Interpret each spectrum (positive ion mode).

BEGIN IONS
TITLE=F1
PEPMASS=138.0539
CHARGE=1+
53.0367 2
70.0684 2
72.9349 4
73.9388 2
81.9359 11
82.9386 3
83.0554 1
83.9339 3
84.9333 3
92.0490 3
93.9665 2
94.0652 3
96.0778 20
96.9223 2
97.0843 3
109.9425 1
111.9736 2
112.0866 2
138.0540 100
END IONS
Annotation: Ion formula probably C7H8NO2+. It comes off at 6 s.

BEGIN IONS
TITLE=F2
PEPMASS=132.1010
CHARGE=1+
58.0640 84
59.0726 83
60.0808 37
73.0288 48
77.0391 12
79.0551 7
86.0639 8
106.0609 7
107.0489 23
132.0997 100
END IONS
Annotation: Mass differences fit C3H9N to 73.0288. Ranked ion formulas (unconfirmed): C6H14NO2+ (score 0.63, explains 65%). Under C6H14NO2+: main product ions: 79.0551 C6H7+, 73.0288 C3H5O2+, 60.0808 C3H10N+, 58.0640 C3H8N+. It comes off at 7 s.

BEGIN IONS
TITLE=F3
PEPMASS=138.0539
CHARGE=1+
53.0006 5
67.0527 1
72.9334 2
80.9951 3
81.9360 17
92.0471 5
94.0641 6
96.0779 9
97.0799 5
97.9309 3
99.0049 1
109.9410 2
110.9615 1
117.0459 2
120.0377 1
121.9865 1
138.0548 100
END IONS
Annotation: Ion formula probably C7H8NO2+. It comes off at 8 s.

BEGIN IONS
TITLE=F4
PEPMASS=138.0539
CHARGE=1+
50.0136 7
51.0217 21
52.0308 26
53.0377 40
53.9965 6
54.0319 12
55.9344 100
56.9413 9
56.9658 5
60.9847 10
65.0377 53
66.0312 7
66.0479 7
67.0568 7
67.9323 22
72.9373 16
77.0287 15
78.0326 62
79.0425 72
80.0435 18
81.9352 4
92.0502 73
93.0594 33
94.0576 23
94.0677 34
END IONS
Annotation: Ion formula C7H8NO2+; adduct and structure open. Class: Pyridines and derivatives. A better scan would help confirm this. Estimated probability 0.98. It comes off at 8 s.
Fragment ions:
- 51.0217 C4H3+ loss of C3H5NO2
- 53.0377 C4H5+ loss of C3H3NO2
- 53.9965 C2NO+ loss of C5H8O
- 65.0377 C5H5+ loss of C2H3NO2
- 78.0326 C5H4N+ loss of C2H4O2
- 92.0502 C6H6N+ loss of CH2O2

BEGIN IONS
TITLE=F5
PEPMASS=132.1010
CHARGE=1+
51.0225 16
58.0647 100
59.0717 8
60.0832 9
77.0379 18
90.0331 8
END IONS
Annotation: Ion C6H14NO2+, likely [M+H]+ of C6H13NO2; structure open. Estimated probability 0.72. It comes off at 9 s.
Ranked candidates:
- Alanine betaine, CC(C(=O)[O-])[N+](C)(C)C as [M+H]+: 29%
- (2-methoxy-2-oxoethyl)-trimethylazanium, COC(=O)C[N+](C)(C)C as [M]+: 7%
- Beta-alanine betaine, C[N+](C)(C)CCC(=O)[O-] as [M+H]+: 4%
- (3-hydroxy-2-oxopropyl)-trimethylazanium, C[N+](C)(C)CC(=O)CO as [M]+: 4%
- none of these: 56%
Fragment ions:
- 51.0225 C4H3+ loss of C2H11NO2
- 58.0647 C3H8N+ loss of C3H6O2

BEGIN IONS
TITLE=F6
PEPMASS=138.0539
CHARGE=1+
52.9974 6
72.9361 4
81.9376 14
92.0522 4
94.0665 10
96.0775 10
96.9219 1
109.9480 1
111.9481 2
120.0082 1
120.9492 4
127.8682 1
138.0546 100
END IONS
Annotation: Ion formula C7H8NO2+; adduct and structure open. A better scan would help confirm this. It comes off at 10 s.

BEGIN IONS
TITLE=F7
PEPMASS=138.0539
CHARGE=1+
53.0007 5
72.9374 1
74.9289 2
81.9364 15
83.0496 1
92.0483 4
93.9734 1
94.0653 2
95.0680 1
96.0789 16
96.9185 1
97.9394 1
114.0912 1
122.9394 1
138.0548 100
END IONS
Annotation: Ion formula probably C7H8NO2+. It comes off at 12 s.

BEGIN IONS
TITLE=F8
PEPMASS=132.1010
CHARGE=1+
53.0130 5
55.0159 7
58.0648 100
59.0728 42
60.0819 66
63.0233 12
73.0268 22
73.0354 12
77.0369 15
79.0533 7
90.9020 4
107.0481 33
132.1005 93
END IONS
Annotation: Ion C6H14NO2+, likely [M+H]+ of C6H13NO2; structure open. Estimated probability 0.89. It comes off at 13 s.
Ranked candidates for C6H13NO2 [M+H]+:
- Beta-alanine betaine, C[N+](C)(C)CCC(=O)[O-]: 55%
- none of these: 45%
Fragment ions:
- 58.0648 C3H8N+ loss of C3H6O2
- 60.0819 C3H10N+ loss of C3H4O2
- 63.0233 C5H3+ loss of CH11NO2
- 73.0268 C3H5O2+ loss of C3H9N
- 79.0533 C6H7+ loss of 2 H2O + NH3
- 132.1005 C6H14NO2+ (precursor)

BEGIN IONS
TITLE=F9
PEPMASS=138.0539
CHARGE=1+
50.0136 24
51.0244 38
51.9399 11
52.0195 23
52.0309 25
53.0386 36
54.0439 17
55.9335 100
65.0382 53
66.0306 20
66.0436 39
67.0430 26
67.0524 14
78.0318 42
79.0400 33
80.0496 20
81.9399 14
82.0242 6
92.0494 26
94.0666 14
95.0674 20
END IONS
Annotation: Ion formula C7H8NO2+; adduct and structure open. Much of the strong signal is not assigned to this ion. It comes off at 14 s.

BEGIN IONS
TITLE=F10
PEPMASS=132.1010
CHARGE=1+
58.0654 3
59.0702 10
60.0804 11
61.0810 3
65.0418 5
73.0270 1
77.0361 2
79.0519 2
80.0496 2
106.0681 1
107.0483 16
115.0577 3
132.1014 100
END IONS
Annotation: Ion formula C6H14NO2+; adduct and structure open. A better scan would help confirm this. It comes off at 19 s.

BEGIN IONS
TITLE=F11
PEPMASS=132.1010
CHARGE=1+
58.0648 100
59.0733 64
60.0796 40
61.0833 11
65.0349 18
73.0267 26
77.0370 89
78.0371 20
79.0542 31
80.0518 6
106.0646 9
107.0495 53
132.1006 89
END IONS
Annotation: Ion formula C6H14NO2+; adduct and structure open. A better scan would help confirm this. Estimated probability 0.98. It comes off at 19 s.
Ranked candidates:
- (2-hydroxy-3-oxopropyl)-trimethylazanium, C[N+](C)(C)CC(O)C=O as [M]+: 17%
- Beta-alanine betaine, C[N+](C)(C)CCC(=O)[O-] as [M+H]+: 13%
- none of these: 70%
Fragment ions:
- 58.0648 C3H8N+ loss of C3H6O2
- 60.0796 C3H10N+ loss of C3H4O2
- 73.0267 C3H5O2+ loss of C3H9N
- 79.0542 C6H7+ loss of 2 H2O + NH3
- 132.1006 C6H14NO2+ (precursor)

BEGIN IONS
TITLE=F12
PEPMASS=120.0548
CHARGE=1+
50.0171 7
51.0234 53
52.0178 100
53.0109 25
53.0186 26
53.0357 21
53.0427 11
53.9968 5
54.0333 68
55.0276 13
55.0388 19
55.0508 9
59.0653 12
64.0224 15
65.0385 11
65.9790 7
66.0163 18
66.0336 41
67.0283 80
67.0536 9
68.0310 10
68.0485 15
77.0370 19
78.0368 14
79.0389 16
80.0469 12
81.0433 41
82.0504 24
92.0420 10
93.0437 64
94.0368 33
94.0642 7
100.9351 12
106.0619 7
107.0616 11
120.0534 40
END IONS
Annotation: Ion formula probably C6H6N3+. Estimated probability 0.85. It comes off at 22 s.
Fragment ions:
- 51.0234 C4H3+ loss of C2H3N3
- 52.0178 C3H2N+ loss of C3H4N2
- 54.0333 C3H4N+ loss of C3H2N2
- 55.0276 C2H3N2+ loss of C4H3N
- 65.0385 C5H5+ loss of CHN3
- 66.0336 C4H4N+ loss of C2H2N2
- 67.0283 C3H3N2+ loss of C3H3N
- 81.0433 C4H5N2+ loss of C2HN
- 93.0437 C5H5N2+ loss of HCN

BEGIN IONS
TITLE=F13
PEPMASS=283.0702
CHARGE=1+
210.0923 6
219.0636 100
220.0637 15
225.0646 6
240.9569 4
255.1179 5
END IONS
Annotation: Ranked ion formulas (unconfirmed): C15H11N2O4+ (score 0.48, explains 66%); C11H17NaO5P+ (score 0.13, explains 73%). It comes off at 24 s.

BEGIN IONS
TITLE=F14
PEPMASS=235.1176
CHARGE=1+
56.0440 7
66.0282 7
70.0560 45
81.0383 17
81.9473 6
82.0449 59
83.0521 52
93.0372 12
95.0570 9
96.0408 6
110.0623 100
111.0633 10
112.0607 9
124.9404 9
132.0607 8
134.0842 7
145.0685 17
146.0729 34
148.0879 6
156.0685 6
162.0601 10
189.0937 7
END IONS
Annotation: Ion formula C11H15N4O2+; adduct and structure open. A better scan would help confirm this. Much of the strong signal is not assigned to this ion. It comes off at 24 s.

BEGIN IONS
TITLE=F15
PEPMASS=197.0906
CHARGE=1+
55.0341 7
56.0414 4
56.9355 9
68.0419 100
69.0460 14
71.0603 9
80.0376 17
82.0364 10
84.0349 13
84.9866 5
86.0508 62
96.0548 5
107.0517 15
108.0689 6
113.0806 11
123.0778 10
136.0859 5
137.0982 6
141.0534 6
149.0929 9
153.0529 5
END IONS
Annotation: Ion formula probably C9H13N2O3+. A better scan would help confirm this. Much of the strong signal is not assigned to this ion. It comes off at 24 s.

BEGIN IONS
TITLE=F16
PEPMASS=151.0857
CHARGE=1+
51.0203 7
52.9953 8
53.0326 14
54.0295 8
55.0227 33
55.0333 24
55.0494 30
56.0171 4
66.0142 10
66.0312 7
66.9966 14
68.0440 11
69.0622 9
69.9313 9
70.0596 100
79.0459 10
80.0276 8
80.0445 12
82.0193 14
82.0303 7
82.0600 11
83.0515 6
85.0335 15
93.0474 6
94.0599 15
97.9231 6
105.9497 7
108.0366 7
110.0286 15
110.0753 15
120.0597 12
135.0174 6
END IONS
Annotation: Ion formula probably C8H11N2O+. Much of the strong signal is not assigned to this ion. It comes off at 26 s.

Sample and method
Species: Antarctic bacteria
MS platform: Agilent QTOF
Study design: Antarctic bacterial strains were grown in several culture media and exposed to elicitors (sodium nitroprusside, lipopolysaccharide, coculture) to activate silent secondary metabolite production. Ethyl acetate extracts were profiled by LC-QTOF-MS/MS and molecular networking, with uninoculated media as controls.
Run details: treatment: sodium nitroprusside (SNP)
Data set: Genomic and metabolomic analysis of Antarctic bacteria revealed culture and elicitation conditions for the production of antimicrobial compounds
Tags: Metabolome, Antarctic, Bacteria
